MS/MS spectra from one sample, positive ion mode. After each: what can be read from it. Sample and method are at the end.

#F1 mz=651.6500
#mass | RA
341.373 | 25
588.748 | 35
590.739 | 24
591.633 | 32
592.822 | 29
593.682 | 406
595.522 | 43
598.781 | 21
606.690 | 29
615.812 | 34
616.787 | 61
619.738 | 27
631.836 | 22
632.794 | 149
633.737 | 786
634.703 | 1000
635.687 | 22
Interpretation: Likely inorganic or metal-containing ion. Retention time: 62.7 min.

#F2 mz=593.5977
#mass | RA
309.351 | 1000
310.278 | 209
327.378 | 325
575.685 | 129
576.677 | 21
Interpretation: Tentative composition C38H77N2O2+. Retention time: 62.4 min.
Structure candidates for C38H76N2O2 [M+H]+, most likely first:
CCCCCCCCCCCCCCCCCC(=O)NCCNC(=O)CCCCCCCCCCCCCCCCC: 27%
something else: 73%
Assigned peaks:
309.351 = C22H45+

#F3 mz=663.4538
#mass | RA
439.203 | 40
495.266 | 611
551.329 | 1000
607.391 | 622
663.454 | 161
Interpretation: Likely Tris(2,4-di-tert-butylphenyl)phosphate, CC(C)(C)c1ccc(OP(=O)(Oc2ccc(C(C)(C)C)cc2C(C)(C)C)Oc2ccc(C(C)(C)C)cc2C(C)(C)C)c(C(C)(C)C)c1 or a close isomer (C42H63O4P, [M+H]+). Retention time: 62.4 min.
Structure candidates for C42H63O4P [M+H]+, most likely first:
Tris(2,4-di-tert-butylphenyl)phosphate, CC(C)(C)c1ccc(OP(=O)(Oc2ccc(C(C)(C)C)cc2C(C)(C)C)Oc2ccc(C(C)(C)C)cc2C(C)(C)C)c(C(C)(C)C)c1: 40%
tris(3,5-ditert-butylphenyl) phosphate, CC(C)(C)c1cc(OP(=O)(Oc2cc(C(C)(C)C)cc(C(C)(C)C)c2)Oc2cc(C(C)(C)C)cc(C(C)(C)C)c2)cc(C(C)(C)C)c1: 4%
something else: 56%
Assigned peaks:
495.266 = C30H40O4P+
551.329 = C34H48O4P+
607.391 = C38H56O4P+
663.454 = C42H64O4P+ (precursor)

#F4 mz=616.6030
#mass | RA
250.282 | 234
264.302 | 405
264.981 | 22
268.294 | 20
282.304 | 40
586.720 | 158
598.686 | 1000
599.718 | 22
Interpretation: Composition C41H78NO2+; not identified further. This scan alone may not settle the call. Much of the strong signal is not assigned to this ion. Retention time: 62.5 min.

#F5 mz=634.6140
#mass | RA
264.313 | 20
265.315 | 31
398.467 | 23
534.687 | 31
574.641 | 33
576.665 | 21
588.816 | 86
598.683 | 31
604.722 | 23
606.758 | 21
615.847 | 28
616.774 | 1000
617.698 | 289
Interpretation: Composition C41H80NO3+; not identified further. This scan alone may not settle the call. Much of the strong signal is not assigned to this ion. Retention time: 62.6 min.

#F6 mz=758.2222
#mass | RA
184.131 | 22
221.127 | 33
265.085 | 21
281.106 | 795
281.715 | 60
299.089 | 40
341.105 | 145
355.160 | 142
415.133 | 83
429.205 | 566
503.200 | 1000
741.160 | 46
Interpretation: Likely siloxane background ion. This scan alone may not settle the call. Retention time: 62.8 min.

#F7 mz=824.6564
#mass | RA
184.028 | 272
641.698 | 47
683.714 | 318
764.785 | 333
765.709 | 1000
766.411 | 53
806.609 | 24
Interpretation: Tentative composition C48H91NO7P+. This scan alone may not settle the call. Much of the strong signal is not assigned to this ion. Retention time: 62.7 min.

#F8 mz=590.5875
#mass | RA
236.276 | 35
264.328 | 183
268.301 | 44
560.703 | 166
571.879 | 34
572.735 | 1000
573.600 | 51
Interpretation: Composition C39H76NO2+; not identified further. This scan alone may not settle the call. Much of the strong signal is not assigned to this ion. Retention time: 62.6 min.

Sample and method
Organism: Homo sapiens
Mass spectrometer: LTQ Orbitrap Velos
Study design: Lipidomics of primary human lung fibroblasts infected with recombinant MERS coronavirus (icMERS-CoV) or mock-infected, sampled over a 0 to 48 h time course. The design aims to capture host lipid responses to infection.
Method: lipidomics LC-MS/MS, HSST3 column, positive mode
Treatment: mock infection (control)
Time: 36 h
Material: primary lung fibroblasts
Study: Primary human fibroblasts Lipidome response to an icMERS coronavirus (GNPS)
